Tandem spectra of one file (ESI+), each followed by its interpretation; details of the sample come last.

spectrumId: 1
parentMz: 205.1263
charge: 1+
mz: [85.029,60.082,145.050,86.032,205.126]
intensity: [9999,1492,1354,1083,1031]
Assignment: Composition C9H18NO4+; not identified further. Likely class: Carboxylic acids and derivatives. The selected precursor is its M+1 isotope peak. RT 0.4 min.

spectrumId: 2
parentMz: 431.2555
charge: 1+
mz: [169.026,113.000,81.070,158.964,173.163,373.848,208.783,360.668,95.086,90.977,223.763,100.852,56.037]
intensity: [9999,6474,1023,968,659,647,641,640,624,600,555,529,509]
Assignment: Ranked ion formulas (unconfirmed): C22H40O6P+ (score 0.60, explains 46%). The first would be C22H39O6P as [M+H]+. Under C22H40O6P+: peaks explained: 169.026 C4H10O5P+, 113.000 CH6O4P+, 95.086 C7H11+, 81.070 C6H9+. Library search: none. RT 6.6 min.

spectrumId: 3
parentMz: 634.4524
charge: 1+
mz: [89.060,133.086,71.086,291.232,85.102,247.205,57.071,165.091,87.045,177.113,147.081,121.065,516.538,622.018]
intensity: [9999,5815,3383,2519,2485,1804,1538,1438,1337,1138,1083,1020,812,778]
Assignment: [M+NH4]+ of C33H60O10; best candidate, uncertain: Nonoxynol-9, CCCCCCCCCc1ccc(OCCOCCOCCOCCOCCOCCOCCOCCOCCO)cc1. RT 6.8 min.
Ranked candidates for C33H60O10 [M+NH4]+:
  Nonoxynol-9, CCCCCCCCCc1ccc(OCCOCCOCCOCCOCCOCCOCCOCCOCCO)cc1 (53%)
  CCCCCCC(C)(C)c1ccc(OCCOCCOCCOCCOCCOCCOCCOCCOCCO)cc1 (8%)
  CCC(C)CC(C)(CC)c1ccc(OCCOCCOCCOCCOCCOCCOCCOCCOCCO)cc1 (6%)
  CCC(C)CCC(CC)c1ccc(OCCOCCOCCOCCOCCOCCOCCOCCOCCO)cc1 (6%)
  other (27%)
Peak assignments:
  291.232 C19H31O2+
  177.113 C8H17O4+
  165.091 C10H13O2+
  147.081 C10H11O+
  133.086 C6H13O3+
  121.065 C8H9O+
  89.060 C4H9O2+
  87.045 C4H7O2+
  85.102 C6H13+
  71.086 C5H11+
  57.071 C4H9+

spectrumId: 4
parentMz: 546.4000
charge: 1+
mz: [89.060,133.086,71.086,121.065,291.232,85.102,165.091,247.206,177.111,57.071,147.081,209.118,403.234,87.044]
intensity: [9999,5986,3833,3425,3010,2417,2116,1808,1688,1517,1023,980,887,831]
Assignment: [M+NH4]+ of C29H52O8; a weak lead is CCCCCCCCCc1ccc(OCCOCCOCCOCCOCCOCCOCCO)cc1 or something close to it. RT 6.9 min.
Ranked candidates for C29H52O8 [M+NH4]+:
  CCCCCCCCCc1ccc(OCCOCCOCCOCCOCCOCCOCCO)cc1 (22%)
  CCCCCCC(C)(C)c1ccc(OCCOCCOCCOCCOCCOCCOCCO)cc1 (18%)
  other (60%)
Peak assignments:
  403.234 C20H35O8+
  291.232 C19H31O2+
  247.206 C17H27O+
  209.118 C12H17O3+
  165.091 C10H13O2+
  147.081 C10H11O+
  121.065 C8H9O+
  87.044 C4H7O2+
  85.102 C6H13+
  71.086 C5H11+
  57.071 C4H9+

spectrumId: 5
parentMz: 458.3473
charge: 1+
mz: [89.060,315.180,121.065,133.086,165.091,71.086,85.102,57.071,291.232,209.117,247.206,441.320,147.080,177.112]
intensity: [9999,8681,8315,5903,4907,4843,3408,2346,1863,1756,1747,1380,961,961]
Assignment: [M+NH4]+ of C25H44O6; a weak lead is CCCCCCCCCc1ccc(OCCOCCOCCOCCOCCO)cc1 or something close to it. Likely class: Benzene and substituted derivatives. RT 6.9 min.
Ranked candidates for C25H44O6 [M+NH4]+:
  CCCCCCC(C)(C)c1ccc(OCCOCCOCCOCCOCCO)cc1 (28%)
  CCCCCCCCCc1ccc(OCCOCCOCCOCCOCCO)cc1 (14%)
  other (58%)
Peak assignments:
  247.206 C17H27O+
  209.117 C12H17O3+
  165.091 C10H13O2+
  147.080 C10H11O+
  121.065 C8H9O+
  85.102 C6H13+
  71.086 C5H11+
  57.071 C4H9+

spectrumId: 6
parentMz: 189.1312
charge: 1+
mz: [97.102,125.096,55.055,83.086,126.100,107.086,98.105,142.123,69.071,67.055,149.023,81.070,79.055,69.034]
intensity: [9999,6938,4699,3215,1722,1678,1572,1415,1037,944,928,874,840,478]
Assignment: C9H18NO3+; most likely C9H17NO3 as [M+H]+. No structure assigned. The selected precursor is its M+1 isotope peak. RT 7.1 min.

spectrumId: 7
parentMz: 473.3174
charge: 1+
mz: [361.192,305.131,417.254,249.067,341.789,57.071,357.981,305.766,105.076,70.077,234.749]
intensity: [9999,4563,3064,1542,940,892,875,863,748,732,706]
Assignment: C29H46O3P+; most likely C29H45O3P as [M+H]+. No structure assigned. RT 9.0 min.

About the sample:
Organism or sample type: Rattus norvegicus
Instrument: Q Exactive
Study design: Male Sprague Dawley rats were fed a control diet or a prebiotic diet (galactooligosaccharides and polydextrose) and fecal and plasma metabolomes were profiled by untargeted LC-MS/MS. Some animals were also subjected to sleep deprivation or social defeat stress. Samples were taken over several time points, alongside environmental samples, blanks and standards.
Extract: methanol-water methanol-water (4:1)
Material: blood plasma
Strain: Sprague Dawley
Latitude and longitude as deposited: 42.06 N, 87.67 W
Sleep: sleep deprivation
Time: time point 4
Treatment: prebiotic diet (GOS and polydextrose)
Method: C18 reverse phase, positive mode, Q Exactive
Dataset: ONR Primary - Stool and Plasma
Tags: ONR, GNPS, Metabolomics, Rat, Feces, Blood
